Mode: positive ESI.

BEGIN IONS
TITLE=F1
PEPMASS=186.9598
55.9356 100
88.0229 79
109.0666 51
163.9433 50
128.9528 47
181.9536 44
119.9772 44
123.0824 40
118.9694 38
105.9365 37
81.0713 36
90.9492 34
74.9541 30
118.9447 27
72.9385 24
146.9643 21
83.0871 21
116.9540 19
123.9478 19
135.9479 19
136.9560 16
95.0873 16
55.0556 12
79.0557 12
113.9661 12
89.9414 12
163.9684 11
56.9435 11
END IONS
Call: Reads as inorganic or metal-containing ion. Confidence 0.80. Observed at 215 s.

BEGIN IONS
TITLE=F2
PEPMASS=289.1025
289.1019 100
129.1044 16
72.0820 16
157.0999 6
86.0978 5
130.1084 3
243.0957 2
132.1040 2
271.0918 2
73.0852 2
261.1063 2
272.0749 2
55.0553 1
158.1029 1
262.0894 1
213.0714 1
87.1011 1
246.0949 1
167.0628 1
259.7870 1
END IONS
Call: Precursor loses H2O to 271.0918, CO to 261.1063, CH2O2 to 243.0957. No formula scored well. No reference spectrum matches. Observed at 226 s.

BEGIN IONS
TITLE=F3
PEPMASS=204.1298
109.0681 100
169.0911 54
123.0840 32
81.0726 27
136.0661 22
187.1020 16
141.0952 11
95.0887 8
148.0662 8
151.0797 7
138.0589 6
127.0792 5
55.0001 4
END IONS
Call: Precursor loses NH3 to 187.1020, C5H8 to 136.0661. No formula scored well. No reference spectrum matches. Observed at 240 s.

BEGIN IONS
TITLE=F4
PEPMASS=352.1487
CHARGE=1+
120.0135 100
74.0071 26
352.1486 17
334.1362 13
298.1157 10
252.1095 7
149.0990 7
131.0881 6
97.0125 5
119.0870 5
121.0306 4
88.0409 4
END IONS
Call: Ion formula probably C17H20F2N3O3+. This scan alone may not settle the call. Confidence 0.58. Observed at 225 s.
Assigned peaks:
- 119.0870: C6H12FO+
- 298.1157: C17H14F2N3+ (loss of 3 H2O)
- 334.1362: C17H18F2N3O2+ (loss of H2O)
- 352.1486: C17H20F2N3O3+ (precursor)

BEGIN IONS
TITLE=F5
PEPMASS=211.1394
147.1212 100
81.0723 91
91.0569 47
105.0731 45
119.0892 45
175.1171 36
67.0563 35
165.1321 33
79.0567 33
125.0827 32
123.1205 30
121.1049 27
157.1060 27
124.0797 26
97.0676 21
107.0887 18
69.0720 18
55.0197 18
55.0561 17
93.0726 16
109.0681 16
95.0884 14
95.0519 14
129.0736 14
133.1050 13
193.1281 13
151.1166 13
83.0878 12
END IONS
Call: Precursor loses H2O to 193.1281, 2 H2O to 175.1171. No formula scored well. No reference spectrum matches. Observed at 278 s.

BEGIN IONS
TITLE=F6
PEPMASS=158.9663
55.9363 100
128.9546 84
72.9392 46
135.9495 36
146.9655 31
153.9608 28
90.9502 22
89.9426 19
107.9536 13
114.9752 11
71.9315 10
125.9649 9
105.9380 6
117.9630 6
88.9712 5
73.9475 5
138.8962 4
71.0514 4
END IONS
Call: Reads as inorganic or metal-containing ion. Confidence 0.80. Observed at 269 s.

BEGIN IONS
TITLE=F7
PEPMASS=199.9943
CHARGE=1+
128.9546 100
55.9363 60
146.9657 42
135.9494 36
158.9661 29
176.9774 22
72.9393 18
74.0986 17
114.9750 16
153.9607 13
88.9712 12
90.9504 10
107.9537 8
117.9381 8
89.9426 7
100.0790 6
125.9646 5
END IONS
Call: Reads as inorganic or metal-containing ion. Confidence 0.80. Observed at 236 s.

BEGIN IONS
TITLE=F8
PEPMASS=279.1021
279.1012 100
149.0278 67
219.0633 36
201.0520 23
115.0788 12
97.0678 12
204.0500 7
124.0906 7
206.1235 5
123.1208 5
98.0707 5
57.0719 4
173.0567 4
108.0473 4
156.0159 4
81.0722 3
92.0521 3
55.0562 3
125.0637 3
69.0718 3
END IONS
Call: Ion formula probably C10H19N2O5S+. This spectrum alone may not be enough to confirm it. Observed at 253 s.

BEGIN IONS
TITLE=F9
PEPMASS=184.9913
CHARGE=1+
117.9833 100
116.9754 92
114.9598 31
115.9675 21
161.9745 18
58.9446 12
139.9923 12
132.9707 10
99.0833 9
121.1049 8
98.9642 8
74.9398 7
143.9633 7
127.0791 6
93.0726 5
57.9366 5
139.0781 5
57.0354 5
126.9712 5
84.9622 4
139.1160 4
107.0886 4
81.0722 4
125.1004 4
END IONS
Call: Reads as inorganic or metal-containing ion. Confidence 0.80. Observed at 284 s.

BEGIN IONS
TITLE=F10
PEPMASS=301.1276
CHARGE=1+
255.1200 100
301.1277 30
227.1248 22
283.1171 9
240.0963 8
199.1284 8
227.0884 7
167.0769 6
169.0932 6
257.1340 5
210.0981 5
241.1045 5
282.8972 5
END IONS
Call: Ion formula probably C14H21O7+. This scan alone may not settle the call. Observed at 249 s.

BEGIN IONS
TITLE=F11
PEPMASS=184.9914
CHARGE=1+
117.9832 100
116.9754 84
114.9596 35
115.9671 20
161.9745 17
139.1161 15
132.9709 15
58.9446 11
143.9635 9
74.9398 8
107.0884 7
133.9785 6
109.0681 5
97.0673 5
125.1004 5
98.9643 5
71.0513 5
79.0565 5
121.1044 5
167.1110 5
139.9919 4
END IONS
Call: Reads as inorganic or metal-containing ion. Confidence 0.80. Observed at 260 s.

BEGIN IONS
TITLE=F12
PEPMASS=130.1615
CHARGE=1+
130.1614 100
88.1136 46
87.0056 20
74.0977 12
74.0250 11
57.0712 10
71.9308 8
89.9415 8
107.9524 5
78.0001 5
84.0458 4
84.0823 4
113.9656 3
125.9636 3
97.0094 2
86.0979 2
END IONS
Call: Precursor loses C3H6 to 88.1136, C4H8 to 74.0977. No formula scored well. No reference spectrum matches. Observed at 214 s.

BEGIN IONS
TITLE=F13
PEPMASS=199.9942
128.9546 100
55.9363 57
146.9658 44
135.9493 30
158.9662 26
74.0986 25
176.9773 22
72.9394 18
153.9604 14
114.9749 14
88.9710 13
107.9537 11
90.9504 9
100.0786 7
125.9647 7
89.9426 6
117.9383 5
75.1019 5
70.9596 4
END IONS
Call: Reads as inorganic or metal-containing ion. Confidence 0.80. Observed at 274 s.

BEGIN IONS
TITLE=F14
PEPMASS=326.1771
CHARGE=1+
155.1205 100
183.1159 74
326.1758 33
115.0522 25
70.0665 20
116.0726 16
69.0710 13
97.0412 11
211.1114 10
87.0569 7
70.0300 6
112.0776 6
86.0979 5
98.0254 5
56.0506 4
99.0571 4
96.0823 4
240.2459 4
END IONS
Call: Ion formula probably C20H24NO3+. This scan alone may not settle the call. Some main peaks are unassigned, so the spectrum may be mixed. Observed at 222 s.

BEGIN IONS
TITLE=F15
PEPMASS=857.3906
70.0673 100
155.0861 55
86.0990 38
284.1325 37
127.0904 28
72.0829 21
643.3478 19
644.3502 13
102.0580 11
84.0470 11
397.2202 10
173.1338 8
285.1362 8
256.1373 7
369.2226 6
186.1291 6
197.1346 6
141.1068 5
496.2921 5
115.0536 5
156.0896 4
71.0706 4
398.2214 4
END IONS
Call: Ion formula probably C36H57N8O16+. Another ion of the same compound would help confirm this. Some main peaks are unassigned, so the spectrum may be mixed. Observed at 235 s.

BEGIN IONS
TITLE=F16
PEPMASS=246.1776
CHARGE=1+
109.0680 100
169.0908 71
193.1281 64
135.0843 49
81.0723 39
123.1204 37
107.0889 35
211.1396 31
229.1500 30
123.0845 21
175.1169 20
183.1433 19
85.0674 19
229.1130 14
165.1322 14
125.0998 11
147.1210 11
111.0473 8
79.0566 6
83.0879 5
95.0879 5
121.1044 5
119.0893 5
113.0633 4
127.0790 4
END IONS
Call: Precursor loses NH3 to 229.1500, H2O + NH3 to 211.1396. No formula scored well. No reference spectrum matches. Observed at 287 s.

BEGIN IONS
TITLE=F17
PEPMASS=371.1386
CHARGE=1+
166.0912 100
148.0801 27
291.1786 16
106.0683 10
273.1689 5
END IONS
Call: Ranked ion formulas (unconfirmed): C14H29O7P2+ 0.10. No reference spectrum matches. Observed at 268 s.

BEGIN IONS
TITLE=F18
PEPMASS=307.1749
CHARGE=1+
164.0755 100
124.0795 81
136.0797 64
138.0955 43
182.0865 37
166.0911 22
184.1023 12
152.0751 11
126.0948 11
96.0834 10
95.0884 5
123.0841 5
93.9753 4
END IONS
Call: Ion formula probably C14H27O7+. Another ion of the same compound would help confirm this. Some main peaks are unassigned, so the spectrum may be mixed. Observed at 269 s.

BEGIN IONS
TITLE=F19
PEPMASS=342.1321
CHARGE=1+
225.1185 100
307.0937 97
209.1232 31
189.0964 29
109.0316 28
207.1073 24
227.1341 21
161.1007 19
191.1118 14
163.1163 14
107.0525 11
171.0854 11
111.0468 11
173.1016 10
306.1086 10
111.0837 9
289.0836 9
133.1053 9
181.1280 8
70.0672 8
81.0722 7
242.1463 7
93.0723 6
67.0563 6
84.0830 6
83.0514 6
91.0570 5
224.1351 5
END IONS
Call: Precursor loses H2O + NH3 to 307.0937. No formula scored well. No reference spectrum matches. Observed at 244 s.

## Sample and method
Species: Mus musculus
Instrument: Q Exactive
Data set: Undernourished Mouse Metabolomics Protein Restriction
